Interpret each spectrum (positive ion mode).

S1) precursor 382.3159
strong (>30%): 57.070 [C4H9+] 71.086 [C5H11+] 89.060 [C4H9O2+]
medium (5-30%): 59.049 [C3H7O+] 113.132 [C8H17+] 133.086 [C6H13O3+] 171.174 [C11H23O+] 177.112 [C8H17O4+] 195.123 [C8H19O5+] 365.289 [C19H41O6+ (loss of NH3)]
weak (<5%): 67.054 69.070 72.089 81.070 83.085 85.101 95.085 97.101 103.075 109.101 130.086 215.200 235.153 239.149 [C10H23O6+]
[M+NH4]+ of C19H40O6; a weak lead is 3,6,9,12,15-Pentaoxatetracosan-1-ol, CCCCCCCCCOCCOCCOCCOCCOCCO or something close to it. Eluted at 6.1 min.

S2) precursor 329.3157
strong (>30%): 268.263 [C17H34NO+ (loss of C2H7NO)]
medium (5-30%): 269.266 329.316 [precursor]
Likely N,N-dimethyl-3-(tetradecanoylamino)propan-1-amine oxide, CCCCCCCCCCCCCC(=O)NCCC[N+](C)(C)[O-] or a close isomer (C19H40N2O2, [M+H]+). Eluted at 5.9 min.
Candidates for C19H40N2O2 [M+H]+, with the chance of each: 0.72 N,N-dimethyl-3-(tetradecanoylamino)propan-1-amine oxide, CCCCCCCCCCCCCC(=O)NCCC[N+](C)(C)[O-]; 0.28 other

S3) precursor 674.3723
strong (>30%): 59.049 [C3H7O+] 125.096 [C8H13O+] 189.112 [C9H17O4+] 227.127 [C12H19O4+] 397.222 [C21H33O7+] 469.242 [C24H37O9+]
medium (5-30%): 55.054 [C4H7+] 67.054 [C5H7+] 81.070 [C6H9+] 83.085 [C6H11+] 89.060 [C4H9O2+] 97.101 [C7H13+] 107.085 [C8H11+] 117.091 [C6H13O2+] 133.101 [C10H13+] 135.080 [C9H11O+] 153.091 [C9H13O2+] 161.096 [C11H13O+] 171.101 [C9H15O3+] 175.133 [C9H19O3+] 225.112 [C12H17O4+] 228.131 245.138 [C12H21O5+] 415.232 [C21H35O8+] 451.232 [C24H35O8+] 470.247 621.325 [C33H49O11+ (loss of 2 H2O + NH3)] 639.336 [C33H51O12+ (loss of H2O + NH3)]
Best ion formula, uncertain: C33H56NO13+. Another ion of the same compound would help confirm this. Eluted at 5.9 min.

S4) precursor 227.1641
strong (>30%): 67.054 [C5H7+] 69.070 [C5H9+] 81.070 [C6H9+] 83.085 [C6H11+] 93.070 [C7H9+] 95.085 [C7H11+] 97.101 [C7H13+] 100.112 107.085 [C8H11+] 109.101 [C8H13+] 123.080 [C8H11O+] 125.096 [C8H13O+] 127.112 [C8H15O+] 135.117 [C10H15+ (loss of C3H8O3)] 151.112 [C10H15O+ (loss of C3H8O2)] 189.112 209.153 [C13H21O2+ (loss of H2O)]
medium (5-30%): 55.055 [C4H7+] 71.049 [C4H7O+] 97.065 [C6H9O+] 99.044 [C5H7O2+] 99.080 [C6H11O+] 121.101 [C9H13+] 133.101 [C10H13+ (loss of C3H10O3)] 149.133 [C11H17+ (loss of C2H6O3)] 163.112 [C11H15O+ (loss of C2H8O2)] 175.148 191.143 [C13H19O+ (loss of 2 H2O)]
C13H23O3+; most likely C13H22O3 as [M+H]+. No structure assigned. Eluted at 5.9 min.

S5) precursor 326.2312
strong (>30%): 105.033 [C7H5O+] 149.060 [C9H9O2+] 156.065 [C7H10NO3+]
medium (5-30%): 55.055 [C4H7+] 57.070 [C4H9+] 67.054 [C5H7+] 69.070 [C5H9+] 71.086 [C5H11+] 81.070 [C6H9+] 82.065 [C5H8N+] 83.085 [C6H11+] 89.060 93.070 [C7H9+] 95.085 [C7H11+] 97.065 [C6H9O+] 97.101 [C7H13+] 99.080 [C6H11O+] 107.085 [C8H11+] 109.101 [C8H13+] 110.060 [C6H8NO+] 121.101 [C9H13+] 125.096 [C8H13O+] 128.070 [C6H10NO2+] 135.117 [C10H15+] 150.063 205.195 [C15H25+] 280.227 [C17H30NO2+ (loss of CH2O2)] 326.235 [precursor]
Tentatively the lipid FA 16:2;O amide of glycine (C18H31NO4, [M+H]+). Eluted at 6.0 min.

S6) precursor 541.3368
strong (>30%): 67.054 [C5H7+] 97.101 [C7H13+] 107.085 [C8H11+] 109.101 [C8H13+] 125.096 [C8H13O+] 189.112 [C9H17O4+] 227.127 [C12H19O4+] 369.227 [C20H33O6+] 541.335 [precursor]
medium (5-30%): 55.055 [C4H7+] 59.049 [C3H7O+] 79.054 [C6H7+] 81.070 [C6H9+] 83.085 [C6H11+] 89.060 [C4H9O2+] 93.070 [C7H9+] 95.085 [C7H11+] 111.080 [C7H11O+] 119.085 [C9H11+] 135.080 [C9H11O+] 137.096 [C9H13O+] 143.107 [C8H15O2+] 153.091 [C9H13O2+] 155.106 [C9H15O2+] 171.102 [C9H15O3+] 173.118 [C9H17O3+] 353.232 [C20H33O5+] 399.238 [C21H35O7+]
Best ion formula, uncertain: C29H49O9+. A better scan would help confirm this. Eluted at 6.0 min.

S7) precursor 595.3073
strong (>30%): 595.306 [precursor]
medium (5-30%): 73.065 [C4H9O+] 89.060 [C4H9O2+] 95.085 [C7H11+] 97.101 [C7H13+] 125.096 [C8H13O+] 181.083 [C8H14NaO3+] 189.112 [C9H17O4+] 211.094 [C9H16NaO4+] 227.127 [C12H19O4+] 407.203 [C20H32NaO7+] 437.214 [C21H34NaO8+]
weak (<5%): 55.055 [C4H7+] 59.049 [C3H7O+] 67.054 [C5H7+] 81.070 [C6H9+] 83.085 [C6H11+] 93.070 [C7H9+] 107.085 [C8H11+] 109.065 [C7H9O+] 109.101 [C8H13+] 121.101 [C9H13+] 133.086 [C6H13O3+] 135.117 [C10H15+] 195.100 [C9H16NaO3+] 311.126 421.219 [C21H34NaO7+] 423.198 [C20H32NaO8+]
Best ion formula, uncertain: C29H48NaO11+. Eluted at 5.9 min.

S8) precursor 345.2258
strong (>30%): 91.054 [C7H7+] 211.205 [C14H27O+]
medium (5-30%): 55.054 [C4H7+] 57.070 [C4H9+] 67.054 [C5H7+] 69.070 [C5H9+] 71.086 [C5H11+] 81.070 [C6H9+] 83.085 [C6H11+] 85.101 [C6H13+] 95.085 [C7H11+] 97.065 [C6H9O+] 97.101 [C7H13+] 101.023 [C4H5O3+] 105.034 [C7H5O+] 107.085 [C8H11+] 109.101 [C8H13+] 121.101 [C9H13+] 125.096 [C8H13O+] 135.117 [C10H15+] 139.112 [C9H15O+] 143.107 [C8H15O2+] 149.060 [C9H9O2+] 191.179 [C14H23+] 209.190 [C14H25O+] 227.200 [C14H27O2+] 254.248 309.243
C18H33O6+; most likely C18H32O6 as [M+H]+. No structure assigned. A better scan would help confirm this. Eluted at 6.0 min.

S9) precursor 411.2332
strong (>30%): 411.234 [precursor]
medium (5-30%): 57.070 [C4H9+] 81.070 [C6H9+] 95.085 [C7H11+] 99.044 [C5H7O2+] 109.101 [C8H13+] 201.148 [C11H21O3+] 211.094 [C9H16NaO4+]
weak (<5%): 55.055 [C4H7+] 67.054 [C5H7+] 69.070 [C5H9+] 71.049 [C4H7O+] 71.086 [C5H11+] 83.085 [C6H11+] 93.070 [C7H9+] 97.065 [C6H9O+] 97.101 [C7H13+] 107.085 [C8H11+] 119.085 [C9H11+] 121.101 [C9H13+] 125.096 [C8H13O+] 127.112 [C8H15O+] 133.101 [C10H13+] 135.117 [C10H15+] 171.138 [C10H19O2+] 199.169 [C12H23O2+] 219.076 267.120 [C12H20NaO5+]
Best ion formula, uncertain: C20H36NaO7+. Eluted at 6.0 min.

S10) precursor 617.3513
strong (>30%): 97.101 [C7H13+] 125.096 [C8H13O+] 139.112 [C9H15O+] 189.112 [C9H17O4+] 203.128 [C10H19O4+] 227.128 [C12H19O4+] 241.143 [C13H21O4+] 411.237 [C22H35O7+] 415.232 [C21H35O8+] 429.247 [C22H37O8+]
medium (5-30%): 55.055 [C4H7+] 59.049 [C3H7O+] 67.054 [C5H7+] 69.070 [C5H9+] 81.070 [C6H9+] 83.085 [C6H11+] 93.070 [C7H9+] 107.085 [C8H11+] 121.101 [C9H13+] 153.091 [C9H13O2+] 171.101 [C9H15O3+] 228.131 245.138 [C12H21O5+] 393.227 [C22H33O6+] 397.222 [C21H33O7+] 563.320 [C31H47O9+ (loss of 3 H2O)] 581.331 [C31H49O10+ (loss of 2 H2O)] 599.342 [C31H51O11+ (loss of H2O)]
Best ion formula, uncertain: C31H53O12+. Eluted at 6.0 min.

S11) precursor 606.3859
strong (>30%): 83.085 [C6H11+] 97.101 [C7H13+] 107.085 [C8H11+] 121.101 [C9H13+] 125.096 [C8H13O+] 139.112 [C9H15O+] 189.112 [C9H17O4+] 203.127 [C10H19O4+] 227.127 [C12H19O4+] 241.143 [C13H21O4+] 383.244 401.256 553.337 [C30H49O9+ (loss of 2 H2O + NH3)] 571.349
medium (5-30%): 55.054 [C4H7+] 59.049 [C3H7O+] 69.070 [C5H9+] 81.070 [C6H9+] 93.070 [C7H9+] 95.085 [C7H11+] 109.101 [C8H13+] 171.101 [C9H15O3+] 213.112 [C11H17O4+] 245.138 [C12H21O5+] 369.226 [C20H33O6+] 387.237 [C20H35O7+] 429.248 [C22H37O8+] 443.264 [C23H39O8+]
Best ion formula, uncertain: C30H56NO11+. Eluted at 5.9 min.

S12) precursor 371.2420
strong (>30%): 57.070 [C4H9+] 97.101 [C7H13+] 125.096 [C8H13O+] 127.112 [C8H15O+] 189.112 [C9H17O4+] 268.263 371.242 [precursor]
medium (5-30%): 55.055 [C4H7+] 67.054 [C5H7+] 69.070 [C5H9+] 79.054 [C6H7+] 81.070 [C6H9+] 83.085 [C6H11+] 89.060 [C4H9O2+] 93.070 [C7H9+] 95.085 [C7H11+] 107.085 [C8H11+] 109.101 [C8H13+] 111.080 [C7H11O+] 135.080 [C9H11O+] 137.060 [C8H9O2+] 143.106 [C8H15O2+] 153.091 [C9H13O2+] 171.102 [C9H15O3+] 189.163 [C14H21+] 207.174 [C14H23O+] 227.128 [C12H19O4+] 269.267
Best ion formula, uncertain: C20H35O6+. Eluted at 6.0 min.

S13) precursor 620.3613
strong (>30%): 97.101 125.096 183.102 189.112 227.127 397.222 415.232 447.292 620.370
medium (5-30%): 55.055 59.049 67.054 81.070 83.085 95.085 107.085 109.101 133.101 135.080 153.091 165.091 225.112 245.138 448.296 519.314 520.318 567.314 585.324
Neutral losses: H2O + NH3 to 585.324. Fragments with one fitting formula: 153.091 C9H13O2+, 135.080 C9H11O+, 133.101 C10H13+, 125.096 C8H13O+, 109.101 C8H13+, 107.085 C8H11+, 97.101 C7H13+, 95.085 C7H11+, 83.085 C6H11+, 81.070 C6H9+, 67.054 C5H7+, 59.049 C3H7O+, 55.055 C4H7+. Eluted at 5.9 min.

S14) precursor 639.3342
strong (>30%): 639.333 [precursor]
medium (5-30%): 95.085 [C7H11+] 97.101 [C7H13+] 107.085 [C8H11+] 125.096 [C8H13O+] 189.111 [C9H17O4+] 211.094 [C9H16NaO4+] 227.127 [C12H19O4+] 423.197 [C20H32NaO8+] 451.229 [C22H36NaO8+]
weak (<5%): 55.055 [C4H7+] 59.049 [C3H7O+] 67.054 [C5H7+] 69.070 [C5H9+] 81.070 [C6H9+] 83.085 [C6H11+] 93.070 [C7H9+] 109.101 [C8H13+] 111.080 [C7H11O+] 121.101 [C9H13+] 133.101 [C10H13+] 135.117 [C10H15+] 153.091 [C9H13O2+] 197.079 [C8H14NaO4+] 225.110 [C10H18NaO4+] 239.125 [C11H20NaO4+] 437.213 [C21H34NaO8+] 465.244 [C23H38NaO8+]
Best ion formula, uncertain: C31H52NaO12+. Eluted at 6.0 min.

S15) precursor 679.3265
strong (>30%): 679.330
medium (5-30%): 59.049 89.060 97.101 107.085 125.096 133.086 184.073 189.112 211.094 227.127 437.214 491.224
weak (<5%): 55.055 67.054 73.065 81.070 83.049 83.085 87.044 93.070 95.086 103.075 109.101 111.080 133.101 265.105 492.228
Fragments with one fitting formula: 133.101 C10H13+, 133.086 C6H13O3+, 125.096 C8H13O+, 111.080 C7H11O+, 109.101 C8H13+, 107.085 C8H11+, 103.075 C5H11O2+, 97.101 C7H13+, 95.086 C7H11+, 93.070 C7H9+, 89.060 C4H9O2+, 87.044 C4H7O2+, 83.085 C6H11+, 83.049 C5H7O+, 81.070 C6H9+, 73.065 C4H9O+, 67.054 C5H7+, 59.049 C3H7O+, 55.055 C4H7+. Often a marker: 133.086 (polyethylene glycol unit), 89.060 (polyethylene glycol unit); isomers are possible. Eluted at 5.9 min.

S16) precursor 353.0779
strong (>30%): 57.070 [C4H9+] 67.054 [C5H7+] 81.070 [C6H9+] 83.085 [C6H11+] 93.070 [C7H9+] 95.085 [C7H11+] 107.085 [C8H11+] 109.101 [C8H13+] 121.101 [C9H13+] 135.117 [C10H15+] 142.938 [C2KO5+] 311.126 353.078 [precursor]
medium (5-30%): 69.070 [C5H9+] 71.086 [C5H11+] 79.054 [C6H7+] 97.065 [C6H9O+] 105.033 [C7H5O+] 109.065 [C7H9O+] 119.085 [C9H11+] 123.117 125.096 [C8H13O+] 133.101 [C10H13+] 137.059 [C8H9O2+] 137.096 [C9H13O+] 147.117 [C11H15+] 312.130 317.210
C18H18KO5+; most likely C18H18O5 as [M+K]+. No structure assigned. A better scan would help confirm this. Eluted at 6.0 min.

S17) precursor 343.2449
strong (>30%): 69.070 [C5H9+] 81.070 [C6H9+] 83.085 [C6H11+] 95.085 [C7H11+] 97.101 [C7H13+] 109.101 [C8H13+] 111.080 [C7H11O+] 119.086 [C9H11+] 129.091 [C7H13O2+] 175.097 [C8H15O4+] 211.205 [C14H27O+] 309.243
medium (5-30%): 55.055 [C4H7+] 57.070 [C4H9+] 67.054 [C5H7+] 91.054 [C7H7+] 93.070 [C7H9+] 101.060 [C5H9O2+] 107.085 [C8H11+] 111.044 [C6H7O2+] 121.101 [C9H13+] 125.096 [C8H13O+] 135.117 [C10H15+] 163.148 [C12H19+] 181.159 [C12H21O+] 203.127 [C10H19O4+] 291.232 327.257
C17H36NaO5+; most likely C17H36O5 as [M+Na]+. No structure assigned. Another ion of the same compound would help confirm this. Eluted at 6.0 min.

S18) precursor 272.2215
strong (>30%): 90.055 [C3H8NO2+]
medium (5-30%): 57.070 [C4H9+] 71.086 [C5H11+] 72.044 [C3H6NO+] 72.081 [C4H10N+] 85.101 [C6H13+] 95.085 [C7H11+] 109.101 [C8H13+] 118.086 [C5H12NO2+] 183.174 [C12H23O+ (loss of C3H7NO2)] 254.211 [C15H28NO2+ (loss of H2O)] 272.222 [precursor]
weak (<5%): 62.060 67.054 69.070 81.070 [C6H9+] 83.085 [C6H11+] 97.101 123.117 212.201 255.215
Likely 3-(dodecanoylamino)propanoic acid, CCCCCCCCCCCC(=O)NCCC(=O)O or a close isomer (C15H29NO3, [M+H]+). Eluted at 6.0 min.
Candidates for C15H29NO3 [M+H]+, with the chance of each: 0.71 3-(dodecanoylamino)propanoic acid, CCCCCCCCCCCC(=O)NCCC(=O)O; 0.03 N-Dodecanoyl-N-methylglycine, CCCCCCCCCCCC(=O)N(C)CC(=O)O; 0.26 other

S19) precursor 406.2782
strong (>30%): 125.096 [C8H13O+] 189.112 [C9H17O4+] 201.148 [C11H21O3+] 227.127 245.138 [C12H21O5+] 371.242 [C20H35O6+ (loss of H2O + NH3)]
medium (5-30%): 55.055 [C4H7+] 57.034 [C3H5O+] 57.070 [C4H9+] 67.054 [C5H7+] 69.070 [C5H9+] 81.070 [C6H9+] 83.085 [C6H11+] 93.070 [C7H9+] 95.085 [C7H11+] 97.101 [C7H13+] 107.086 [C8H11+] 109.101 [C8H13+] 121.101 [C9H13+] 127.112 [C8H15O+] 153.091 [C9H13O2+] 171.101 [C9H15O3+] 202.152
weak (<5%): 133.101 [C10H13+] 145.122 [C8H17O2+] 149.060 [C9H9O2+] 246.141 372.246
Best ion formula, uncertain: C20H40NO7+. Eluted at 6.0 min.

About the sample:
Acquired on: Q Exactive
Study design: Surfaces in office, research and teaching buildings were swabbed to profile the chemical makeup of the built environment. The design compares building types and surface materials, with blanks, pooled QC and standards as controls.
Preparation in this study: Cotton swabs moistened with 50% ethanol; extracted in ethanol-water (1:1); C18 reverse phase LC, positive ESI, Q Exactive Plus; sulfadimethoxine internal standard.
Run type: pooled QC
Method: C18 positive ESI Q Exactive Plus
Project: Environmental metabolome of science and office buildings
Tags: built environment
MassIVE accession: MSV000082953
